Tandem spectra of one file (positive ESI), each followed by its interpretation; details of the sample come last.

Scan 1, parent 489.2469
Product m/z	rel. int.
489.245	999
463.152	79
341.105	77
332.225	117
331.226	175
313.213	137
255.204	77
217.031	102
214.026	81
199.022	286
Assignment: [M+Na]+ of C25H38O8; a weak lead is Androsterone glucuronide, CC12CCC3C(CCC4CC(OC5OC(C(=O)O)C(O)C(O)C5O)CCC43C)C1CCC2=O or something close to it. Elutes at 4.3 min.

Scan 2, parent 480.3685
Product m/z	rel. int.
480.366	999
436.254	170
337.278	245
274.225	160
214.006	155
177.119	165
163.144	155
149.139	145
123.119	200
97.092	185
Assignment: Fragments with one fitting formula: 149.139 C5H17N4O+, 123.119 C9H15+. No formula scored well. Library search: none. Elutes at 5.6 min.

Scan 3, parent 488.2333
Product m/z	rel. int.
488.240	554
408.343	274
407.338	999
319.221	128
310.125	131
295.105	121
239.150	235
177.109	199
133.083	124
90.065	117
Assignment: No formula scored well. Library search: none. Elutes at 6.2 min.

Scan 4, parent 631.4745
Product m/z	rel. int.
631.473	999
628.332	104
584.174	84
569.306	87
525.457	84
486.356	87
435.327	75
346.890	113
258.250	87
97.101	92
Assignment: Fragments with one fitting formula: 97.101 C7H13+. No formula scored well. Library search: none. Elutes at 7.9 min.

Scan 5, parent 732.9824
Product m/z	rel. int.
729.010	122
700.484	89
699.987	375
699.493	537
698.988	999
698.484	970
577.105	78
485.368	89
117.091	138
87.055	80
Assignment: Fragments with one fitting formula: 87.055 C3H7N2O+. No formula scored well. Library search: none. Elutes at 9.3 min.

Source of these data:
Sample origin: Homo sapiens
MS platform: maXis
Time: Week 7
Method: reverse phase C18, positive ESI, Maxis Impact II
Material: skin swab, armpit
Clinical group: healthy
Data set: Lululemon clothes study
